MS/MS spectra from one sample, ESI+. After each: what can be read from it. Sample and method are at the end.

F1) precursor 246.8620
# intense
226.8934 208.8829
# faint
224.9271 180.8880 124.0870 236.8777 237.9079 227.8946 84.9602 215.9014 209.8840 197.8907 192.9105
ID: Likely inorganic or metal-containing ion. Confidence 0.80. Eluted at 11.1 min.

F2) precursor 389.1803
# intense
155.0702 149.0234 [C8H5O3+]
# moderate
389.1803 [C18H29O9+ precursor] 173.0808 217.1070 [C10H17O5+] 111.0443 [C6H7O2+]
# faint
167.0338 [C8H7O4+] 156.0736 129.0547 [C6H9O3+] 83.0498 [C5H7O+] 345.1552 [C16H25O8+] 328.8183 127.0756 [C7H11O2+] 261.1332
ID: [M+H]+ of C18H28O9; best candidate, uncertain: 1,4,7,14,17-pentaoxacyclotricosane-8,13,18,23-tetrone, O=C1CCCCC(=O)OCCOC(=O)CCCCC(=O)OCCOCCO1. Confidence 0.65. Eluted at 11.0 min.
Ranked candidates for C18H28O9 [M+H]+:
  1,4,7,14,17-pentaoxacyclotricosane-8,13,18,23-tetrone, O=C1CCCCC(=O)OCCOC(=O)CCCCC(=O)OCCOCCO1 0.65
  none of these 0.35

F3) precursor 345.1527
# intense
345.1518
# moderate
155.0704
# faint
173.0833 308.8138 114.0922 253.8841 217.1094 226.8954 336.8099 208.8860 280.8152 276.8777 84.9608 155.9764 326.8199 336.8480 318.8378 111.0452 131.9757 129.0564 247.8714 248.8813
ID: By mass alone: 114.0922 C6H12NO+, 111.0452 C6H7O2+. Eluted at 11.1 min.

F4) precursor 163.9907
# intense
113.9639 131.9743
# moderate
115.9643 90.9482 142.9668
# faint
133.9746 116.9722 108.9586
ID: Likely inorganic or metal-containing ion. Confidence 0.80. Eluted at 11.0 min.

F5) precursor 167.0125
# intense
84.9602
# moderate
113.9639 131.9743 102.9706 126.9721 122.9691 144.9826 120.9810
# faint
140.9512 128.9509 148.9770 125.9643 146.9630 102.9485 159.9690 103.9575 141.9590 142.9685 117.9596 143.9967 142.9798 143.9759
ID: Likely inorganic or metal-containing ion. Confidence 0.80. Eluted at 11.2 min.

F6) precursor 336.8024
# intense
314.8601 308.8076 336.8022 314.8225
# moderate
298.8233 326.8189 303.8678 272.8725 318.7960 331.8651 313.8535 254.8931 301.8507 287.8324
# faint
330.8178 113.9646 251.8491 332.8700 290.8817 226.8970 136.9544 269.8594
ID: Likely inorganic or metal-containing ion. Confidence 0.80. Eluted at 11.2 min.

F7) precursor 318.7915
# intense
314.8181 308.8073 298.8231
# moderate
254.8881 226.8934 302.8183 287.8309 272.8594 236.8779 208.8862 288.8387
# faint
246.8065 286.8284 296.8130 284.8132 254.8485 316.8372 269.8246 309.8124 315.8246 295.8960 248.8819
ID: Likely inorganic or metal-containing ion. Confidence 0.80. Eluted at 11.2 min.

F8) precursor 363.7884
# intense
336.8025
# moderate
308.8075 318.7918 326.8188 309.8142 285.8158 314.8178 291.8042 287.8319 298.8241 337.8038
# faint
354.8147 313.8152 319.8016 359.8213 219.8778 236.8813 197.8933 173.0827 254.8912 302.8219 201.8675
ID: Likely inorganic or metal-containing ion. Confidence 0.80. Eluted at 11.2 min.

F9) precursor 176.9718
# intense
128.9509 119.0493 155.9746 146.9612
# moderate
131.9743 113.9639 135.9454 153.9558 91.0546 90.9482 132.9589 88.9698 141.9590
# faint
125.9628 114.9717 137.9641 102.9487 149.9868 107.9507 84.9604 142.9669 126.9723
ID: Likely inorganic or metal-containing ion. Confidence 0.80. Eluted at 11.2 min.

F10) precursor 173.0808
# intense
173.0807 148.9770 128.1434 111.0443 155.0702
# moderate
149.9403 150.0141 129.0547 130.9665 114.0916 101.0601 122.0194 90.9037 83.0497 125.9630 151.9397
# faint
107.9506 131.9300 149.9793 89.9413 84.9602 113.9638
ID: Composition C8H13O4+; not identified further. A better scan would help confirm this. Much of the strong signal is not assigned to this ion. Eluted at 11.1 min.

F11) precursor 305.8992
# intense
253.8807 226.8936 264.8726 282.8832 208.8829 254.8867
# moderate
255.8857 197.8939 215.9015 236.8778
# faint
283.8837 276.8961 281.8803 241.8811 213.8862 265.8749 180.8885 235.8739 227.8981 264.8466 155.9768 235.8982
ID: Likely inorganic or metal-containing ion. Confidence 0.80. Eluted at 11.1 min.

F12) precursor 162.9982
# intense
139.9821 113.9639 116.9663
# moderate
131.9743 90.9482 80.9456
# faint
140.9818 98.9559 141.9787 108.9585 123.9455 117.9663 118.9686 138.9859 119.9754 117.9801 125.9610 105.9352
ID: Likely inorganic or metal-containing ion. Confidence 0.80. Eluted at 11.3 min.

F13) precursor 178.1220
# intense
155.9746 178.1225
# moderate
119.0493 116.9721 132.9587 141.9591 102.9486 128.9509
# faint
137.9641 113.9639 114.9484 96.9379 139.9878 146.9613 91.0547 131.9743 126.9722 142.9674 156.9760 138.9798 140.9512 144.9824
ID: Ion formula probably C11H16NO+. A better scan would help confirm this. Much of the strong signal is not assigned to this ion. Eluted at 11.0 min.

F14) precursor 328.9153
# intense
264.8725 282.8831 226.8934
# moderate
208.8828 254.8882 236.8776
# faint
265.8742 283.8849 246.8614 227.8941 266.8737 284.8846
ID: Likely inorganic or metal-containing ion. Confidence 0.80. Eluted at 11.1 min.

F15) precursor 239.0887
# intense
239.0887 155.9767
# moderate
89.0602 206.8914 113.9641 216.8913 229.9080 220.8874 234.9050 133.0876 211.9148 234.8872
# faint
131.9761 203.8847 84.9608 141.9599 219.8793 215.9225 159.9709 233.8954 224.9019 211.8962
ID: Likely inorganic or metal-containing ion. A better scan would help confirm this. Confidence 0.66. Eluted at 11.3 min.

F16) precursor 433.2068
# intense
155.0701
# moderate
433.2065 [C20H33O10+ precursor] 173.0807 217.1068 [C10H17O5+]
# faint
111.0443 [C6H7O2+] 156.0735 389.1802 [C18H29O9+] 83.0497 [C5H7O+] 127.0754 [C7H11O2+] 129.0546
ID: [M+H]+ of C20H32O10; best candidate, uncertain: 1,4,7,14,17,20-hexaoxacyclohexacosane-8,13,21,26-tetrone, O=C1CCCCC(=O)OCCOCCOC(=O)CCCCC(=O)OCCOCCO1. Confidence 0.67. Eluted at 11.2 min.
Ranked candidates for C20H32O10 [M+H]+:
  1,4,7,14,17,20-hexaoxacyclohexacosane-8,13,21,26-tetrone, O=C1CCCCC(=O)OCCOCCOC(=O)CCCCC(=O)OCCOCCO1 0.67
  none of these 0.33

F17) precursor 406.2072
# intense
389.1805 [C18H29O9+] 155.0702
# moderate
173.0807 390.1844 217.1104 [C13H15NO2+•]
# faint
111.0443 [C6H7O2+] 156.0759 345.1592 129.0920 [C7H13O2+] 334.8125 336.8073 261.1367 308.8101 101.0608 306.8177 337.8098 83.0502 264.8759
ID: Tentatively 1,4,7,14,17-pentaoxacyclotricosane-8,13,18,23-tetrone, O=C1CCCCC(=O)OCCOC(=O)CCCCC(=O)OCCOCCO1 or a related isomer (C18H28O9, [M+NH4]+). Confidence 0.52. Eluted at 11.2 min.
Ranked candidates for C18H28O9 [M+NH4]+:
  1,4,7,14,17-pentaoxacyclotricosane-8,13,18,23-tetrone, O=C1CCCCC(=O)OCCOC(=O)CCCCC(=O)OCCOCCO1 0.48
  none of these 0.52

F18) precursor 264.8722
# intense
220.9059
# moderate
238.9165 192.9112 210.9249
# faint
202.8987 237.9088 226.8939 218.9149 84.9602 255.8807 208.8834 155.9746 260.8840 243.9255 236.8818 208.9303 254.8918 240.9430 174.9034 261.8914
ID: Likely inorganic or metal-containing ion. Confidence 0.80. Eluted at 11.0 min.

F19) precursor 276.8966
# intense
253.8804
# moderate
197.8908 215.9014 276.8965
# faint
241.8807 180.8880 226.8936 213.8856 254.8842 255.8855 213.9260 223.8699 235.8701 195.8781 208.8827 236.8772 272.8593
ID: Likely inorganic or metal-containing ion. Confidence 0.80. Eluted at 11.3 min.

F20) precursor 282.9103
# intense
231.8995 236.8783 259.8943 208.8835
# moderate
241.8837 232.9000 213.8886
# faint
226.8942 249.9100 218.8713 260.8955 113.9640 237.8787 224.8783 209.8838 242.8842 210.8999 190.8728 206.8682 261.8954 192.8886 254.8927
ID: Likely inorganic or metal-containing ion. Confidence 0.80. Eluted at 11.1 min.

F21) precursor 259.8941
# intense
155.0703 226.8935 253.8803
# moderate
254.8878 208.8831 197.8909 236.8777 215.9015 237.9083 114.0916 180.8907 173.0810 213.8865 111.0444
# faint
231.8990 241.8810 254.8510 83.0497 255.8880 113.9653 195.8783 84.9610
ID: Likely inorganic or metal-containing ion. Confidence 0.80. Eluted at 11.3 min.

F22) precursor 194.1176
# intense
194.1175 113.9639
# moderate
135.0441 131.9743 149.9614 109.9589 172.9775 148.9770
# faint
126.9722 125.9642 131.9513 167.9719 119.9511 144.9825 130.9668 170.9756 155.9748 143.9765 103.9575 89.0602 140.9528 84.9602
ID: Ion formula probably C11H16NO2+. Much of the strong signal is not assigned to this ion. Eluted at 11.1 min.

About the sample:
Sample origin: Homo sapiens
Acquired on: Q Exactive
Preparation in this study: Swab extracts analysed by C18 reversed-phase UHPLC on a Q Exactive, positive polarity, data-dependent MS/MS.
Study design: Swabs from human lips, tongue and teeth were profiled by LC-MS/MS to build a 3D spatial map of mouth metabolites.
Method: C18 RP-UHPLC, Q Exactive, positive mode
Material: mouth swab
Project: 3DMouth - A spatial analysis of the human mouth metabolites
Keywords: Human, Swab, Mouth, Teeth
